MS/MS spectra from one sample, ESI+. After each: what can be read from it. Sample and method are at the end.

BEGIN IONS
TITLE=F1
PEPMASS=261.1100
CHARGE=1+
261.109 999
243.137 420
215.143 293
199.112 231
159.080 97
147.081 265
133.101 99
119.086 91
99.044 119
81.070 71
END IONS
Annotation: C13H18NaO4+; most likely C13H18O4 as [M+Na]+. No structure assigned. Observed at 4.3 min.

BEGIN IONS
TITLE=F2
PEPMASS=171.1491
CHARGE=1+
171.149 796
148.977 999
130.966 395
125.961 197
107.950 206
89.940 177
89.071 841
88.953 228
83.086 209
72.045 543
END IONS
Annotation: Tentative composition C9H19N2O+. Observed at 4.4 min.

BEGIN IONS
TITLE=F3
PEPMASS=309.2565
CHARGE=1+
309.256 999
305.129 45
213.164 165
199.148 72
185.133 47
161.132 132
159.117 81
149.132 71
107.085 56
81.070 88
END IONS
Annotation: Tentative composition C23H33+. Another ion of the same compound would help confirm this. Observed at 4.5 min.
Annotated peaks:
81.070: C6H9+
107.085: C8H11+
149.132: C11H17+
159.117: C12H15+
161.132: C12H17+
185.133: C14H17+
199.148: C15H19+
213.164: C16H21+
309.256: C23H33+ precursor

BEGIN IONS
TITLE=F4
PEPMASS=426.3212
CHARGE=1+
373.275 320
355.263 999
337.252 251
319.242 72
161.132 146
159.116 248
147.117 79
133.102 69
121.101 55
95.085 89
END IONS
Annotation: Likely Muricholic acid, CC(CCC(=O)O)C1CCC2C3C(O)C(O)C4CC(O)CCC4(C)C3CCC12C (C24H40O5, [M+NH4]+). Class: Steroids and steroid derivatives. Observed at 4.5 min.
Chance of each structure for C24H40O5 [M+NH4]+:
Muricholic acid, CC(CCC(=O)O)C1CCC2C3C(O)C(O)C4CC(O)CCC4(C)C3CCC12C: 0.70
CC(CCC(=O)O)C1CCC2C3C(O)CC4CC(O)CCC4(C)C3C(O)CC12C: 0.05
other: 0.25
Annotated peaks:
95.085: C7H11+
121.101: C9H13+
133.102: C10H13+
147.117: C11H15+
159.116: C12H15+
161.132: C12H17+
337.252: C24H33O+
355.263: C24H35O2+

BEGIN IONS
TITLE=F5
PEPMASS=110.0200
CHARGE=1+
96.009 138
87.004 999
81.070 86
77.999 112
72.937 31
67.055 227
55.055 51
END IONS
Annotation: No annotation. Observed at 4.6 min.

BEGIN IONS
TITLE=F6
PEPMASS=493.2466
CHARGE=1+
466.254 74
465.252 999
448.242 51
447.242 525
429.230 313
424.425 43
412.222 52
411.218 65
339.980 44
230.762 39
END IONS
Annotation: Formula candidates: C32H33N2O3+ (score 0.24, explains 57%). Neutral losses: CO to 465.252, CH2O2 to 447.242, CH2O2 + H2O to 429.230. Observed at 4.7 min.

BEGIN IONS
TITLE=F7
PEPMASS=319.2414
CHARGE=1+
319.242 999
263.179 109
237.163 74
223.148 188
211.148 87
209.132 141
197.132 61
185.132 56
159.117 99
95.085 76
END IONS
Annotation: Tentative composition C24H31+. Observed at 4.7 min.
Annotated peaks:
95.085: C7H11+
159.117: C12H15+
185.132: C14H17+
197.132: C15H17+
209.132: C16H17+
211.148: C16H19+
223.148: C17H19+
237.163: C18H21+
263.179: C20H23+
319.242: C24H31+ precursor

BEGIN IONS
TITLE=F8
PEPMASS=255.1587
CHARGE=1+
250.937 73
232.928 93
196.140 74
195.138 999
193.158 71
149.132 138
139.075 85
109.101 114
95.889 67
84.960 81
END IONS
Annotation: C14H23O4+; most likely C14H22O4 as [M+H]+. No structure assigned. Observed at 4.8 min.
Annotated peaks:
109.101: C8H13+
139.075: C8H11O2+
149.132: C11H17+
193.158: C13H21O+
195.138: C12H19O2+

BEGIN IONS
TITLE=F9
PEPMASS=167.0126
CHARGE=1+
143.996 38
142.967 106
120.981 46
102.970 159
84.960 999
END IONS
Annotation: Likely inorganic or metal-containing ion. Observed at 4.8 min.

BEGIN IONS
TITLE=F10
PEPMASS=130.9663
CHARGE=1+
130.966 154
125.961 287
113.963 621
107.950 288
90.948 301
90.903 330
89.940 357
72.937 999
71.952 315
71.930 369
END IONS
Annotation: Likely inorganic or metal-containing ion. Observed at 4.8 min.

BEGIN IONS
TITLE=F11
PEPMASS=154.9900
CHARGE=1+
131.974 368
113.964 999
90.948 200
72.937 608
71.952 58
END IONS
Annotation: Likely inorganic or metal-containing ion. Observed at 4.8 min.

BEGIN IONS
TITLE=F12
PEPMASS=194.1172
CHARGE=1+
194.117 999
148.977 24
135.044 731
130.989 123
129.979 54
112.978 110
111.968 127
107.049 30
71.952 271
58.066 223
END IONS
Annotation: C11H16NO2+; most likely C11H16NO2 as [M]+. No structure assigned. Observed at 4.8 min.
Chance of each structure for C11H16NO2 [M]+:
(4-carboxyphenyl)methyl-trimethylazanium, C[N+](C)(C)Cc1ccc(C(=O)O)cc1: 0.48
(3-carboxyphenyl)methyl-trimethylazanium, C[N+](C)(C)Cc1cccc(C(=O)O)c1: 0.03
other: 0.49
Annotated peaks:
58.066: C3H8N+
107.049: C7H7O+
135.044: C8H7O2+
194.117: C11H16NO2+ precursor

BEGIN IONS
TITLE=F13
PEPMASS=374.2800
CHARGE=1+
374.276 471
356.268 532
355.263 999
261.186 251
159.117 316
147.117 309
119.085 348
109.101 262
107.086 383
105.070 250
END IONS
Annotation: Low-mass fragments fit 159.117 C12H15+, 147.117 C11H15+, 119.085 C9H11+, 109.101 C8H13+, 107.086 C8H11+, 105.070 C8H9+. Observed at 4.9 min.

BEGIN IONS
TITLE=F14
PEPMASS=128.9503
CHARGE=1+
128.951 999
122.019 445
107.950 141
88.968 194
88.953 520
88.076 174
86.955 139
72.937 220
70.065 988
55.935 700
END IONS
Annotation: Reads as iron adduct ion (FeC2H3NO2+). A better scan would help confirm this. Observed at 4.9 min.

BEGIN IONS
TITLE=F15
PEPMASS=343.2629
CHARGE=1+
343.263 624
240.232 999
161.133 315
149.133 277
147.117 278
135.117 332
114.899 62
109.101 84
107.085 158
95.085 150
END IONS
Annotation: Tentative composition C23H35O2+. Another ion of the same compound would help confirm this. Observed at 4.9 min.
Annotated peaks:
95.085: C7H11+
107.085: C8H11+
109.101: C8H13+
135.117: C10H15+
147.117: C11H15+
149.133: C11H17+
161.133: C12H17+
343.263: C23H35O2+ precursor

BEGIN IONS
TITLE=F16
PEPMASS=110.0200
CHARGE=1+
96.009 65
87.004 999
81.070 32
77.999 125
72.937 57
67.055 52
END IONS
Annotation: Reads as magnesium adduct ion (MgC2H4N3O+). A better scan would help confirm this. Observed at 5.0 min.

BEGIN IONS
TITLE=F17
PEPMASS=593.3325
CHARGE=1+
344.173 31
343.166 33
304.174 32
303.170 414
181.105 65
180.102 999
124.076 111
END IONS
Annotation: Likely Urobilinogen, CCC1=C(C)C(Cc2[nH]c(Cc3[nH]c(CC4NC(=O)C(C)=C4CC)c(C)c3CCC(=O)O)c(CCC(=O)O)c2C)NC1=O (C33H44N4O6, [M+H]+). Class: Tetrapyrroles and derivatives. Observed at 5.0 min.
Chance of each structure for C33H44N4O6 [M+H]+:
Urobilinogen, CCC1=C(C)C(Cc2[nH]c(Cc3[nH]c(CC4NC(=O)C(C)=C4CC)c(C)c3CCC(=O)O)c(CCC(=O)O)c2C)NC1=O: 0.70
CCC1=C(C)C(Cc2[nH]c(Cc3[nH]c(CC4NC(=O)C(CC)=C4C)c(C)c3CCC(=O)O)c(CCC(=O)O)c2C)NC1=O: 0.06
other: 0.24
Annotated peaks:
124.076: C7H10NO+
180.102: C10H14NO2+
303.170: C17H23N2O3+

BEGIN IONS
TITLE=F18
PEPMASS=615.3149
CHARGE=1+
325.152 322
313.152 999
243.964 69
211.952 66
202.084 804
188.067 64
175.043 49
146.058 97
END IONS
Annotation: Likely Urobilinogen, CCC1=C(C)C(Cc2[nH]c(Cc3[nH]c(CC4NC(=O)C(C)=C4CC)c(C)c3CCC(=O)O)c(CCC(=O)O)c2C)NC1=O (C33H44N4O6, [M+Na]+). Class: Tetrapyrroles and derivatives. Observed at 5.1 min.
Chance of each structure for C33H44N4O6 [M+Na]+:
Urobilinogen, CCC1=C(C)C(Cc2[nH]c(Cc3[nH]c(CC4NC(=O)C(C)=C4CC)c(C)c3CCC(=O)O)c(CCC(=O)O)c2C)NC1=O: 0.73
CCC1=C(C)C(Cc2[nH]c(Cc3[nH]c(CC4NC(=O)C(CC)=C4C)c(C)c3CCC(=O)O)c(CCC(=O)O)c2C)NC1=O: 0.08
other: 0.19
Annotated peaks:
146.058: C7H9NNaO+
202.084: C10H13NNaO2+
313.152: C16H22N2NaO3+

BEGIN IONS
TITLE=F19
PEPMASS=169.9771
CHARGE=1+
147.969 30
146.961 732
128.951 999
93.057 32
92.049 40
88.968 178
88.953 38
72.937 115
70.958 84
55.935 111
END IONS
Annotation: Likely inorganic or metal-containing ion. Observed at 5.1 min.

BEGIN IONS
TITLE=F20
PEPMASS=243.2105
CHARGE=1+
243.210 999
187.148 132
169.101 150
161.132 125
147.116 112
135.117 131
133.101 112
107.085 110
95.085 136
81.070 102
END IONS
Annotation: The ion is C18H27+. Observed at 5.1 min.
Annotated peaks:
81.070: C6H9+
95.085: C7H11+
107.085: C8H11+
133.101: C10H13+
135.117: C10H15+
147.116: C11H15+
161.132: C12H17+
187.148: C14H19+
243.210: C18H27+ precursor

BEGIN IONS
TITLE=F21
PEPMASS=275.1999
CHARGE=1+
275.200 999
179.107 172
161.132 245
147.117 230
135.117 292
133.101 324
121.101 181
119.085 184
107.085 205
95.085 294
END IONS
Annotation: Low-mass fragments fit 161.132 C12H17+, 147.117 C11H15+, 135.117 C10H15+, 133.101 C10H13+, 121.101 C9H13+, 119.085 C9H11+, 107.085 C8H11+, 95.085 C7H11+. Observed at 5.1 min.

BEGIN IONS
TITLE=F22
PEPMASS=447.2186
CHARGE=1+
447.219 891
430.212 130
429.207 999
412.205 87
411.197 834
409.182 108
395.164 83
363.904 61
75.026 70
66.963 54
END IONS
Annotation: Formula candidates: C19H36NaO10+ (score 0.57, explains 61%); C25H35O5S+ (score 0.41, explains 68%). If right, neutral C19H36O10, [M+Na]+. Neutral losses: H2O to 429.207, 2 H2O to 411.197. Observed at 5.1 min.

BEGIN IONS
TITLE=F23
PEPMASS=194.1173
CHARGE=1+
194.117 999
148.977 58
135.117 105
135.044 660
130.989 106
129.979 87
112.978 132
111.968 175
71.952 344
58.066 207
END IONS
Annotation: C11H16NO2+; most likely C11H16NO2 as [M]+. No structure assigned. Observed at 5.2 min.
Chance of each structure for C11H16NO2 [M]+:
(4-carboxyphenyl)methyl-trimethylazanium, C[N+](C)(C)Cc1ccc(C(=O)O)cc1: 0.48
(3-carboxyphenyl)methyl-trimethylazanium, C[N+](C)(C)Cc1cccc(C(=O)O)c1: 0.03
other: 0.49
Annotated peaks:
58.066: C3H8N+
135.044: C8H7O2+
135.117: C10H15+
194.117: C11H16NO2+ precursor

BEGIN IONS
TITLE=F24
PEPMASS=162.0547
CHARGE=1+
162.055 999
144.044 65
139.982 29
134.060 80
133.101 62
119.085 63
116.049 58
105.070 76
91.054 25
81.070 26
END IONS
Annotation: C9H8NO2+; most likely C9H7NO2 as [M+H]+. No structure assigned. Observed at 5.2 min.

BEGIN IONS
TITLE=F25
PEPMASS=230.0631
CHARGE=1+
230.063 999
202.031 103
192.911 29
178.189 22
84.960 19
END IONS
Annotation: Tentative composition C13H12NOS+. Observed at 5.2 min.
Chance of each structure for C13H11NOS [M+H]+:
CCN1C(=O)c2cccc3c(S)ccc1c23 (in silico): 0.13
other: 0.87
Annotated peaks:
202.031: C11H8NOS+
230.063: C13H12NOS+ precursor

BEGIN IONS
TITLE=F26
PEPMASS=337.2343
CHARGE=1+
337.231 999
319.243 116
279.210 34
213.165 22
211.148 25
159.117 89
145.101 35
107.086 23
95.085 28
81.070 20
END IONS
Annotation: Low-mass fragments fit 107.086 C8H11+, 95.085 C7H11+, 81.070 C6H9+. Observed at 5.3 min.

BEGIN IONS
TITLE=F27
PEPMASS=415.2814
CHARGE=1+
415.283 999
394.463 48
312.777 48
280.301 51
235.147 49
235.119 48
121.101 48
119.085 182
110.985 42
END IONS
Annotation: Tentative composition C24H40NaO4+. Observed at 5.3 min.
Annotated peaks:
119.085: C9H11+
121.101: C9H13+
415.283: C24H40NaO4+ precursor

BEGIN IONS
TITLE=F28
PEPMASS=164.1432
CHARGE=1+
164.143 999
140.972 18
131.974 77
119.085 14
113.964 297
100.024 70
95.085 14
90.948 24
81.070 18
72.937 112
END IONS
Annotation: The ion is C11H18N+. Another ion of the same compound would help confirm this. Observed at 5.3 min.

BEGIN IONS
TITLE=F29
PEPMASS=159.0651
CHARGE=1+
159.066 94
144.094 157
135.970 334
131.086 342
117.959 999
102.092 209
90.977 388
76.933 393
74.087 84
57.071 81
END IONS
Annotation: Likely inorganic or metal-containing ion. A better scan would help confirm this. Observed at 5.3 min.

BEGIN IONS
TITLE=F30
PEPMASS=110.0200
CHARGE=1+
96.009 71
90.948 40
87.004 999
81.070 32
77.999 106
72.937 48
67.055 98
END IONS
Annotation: Reads as magnesium adduct ion (MgC2H4N3O+). A better scan would help confirm this. Observed at 5.4 min.

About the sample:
Source: Rattus
Mass spectrometer: Q Exactive
Preparation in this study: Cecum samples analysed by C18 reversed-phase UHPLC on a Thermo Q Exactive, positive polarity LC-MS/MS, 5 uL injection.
Material: cecum
Method: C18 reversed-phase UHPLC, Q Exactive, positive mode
Title: SEED - Rat Cecum
MassIVE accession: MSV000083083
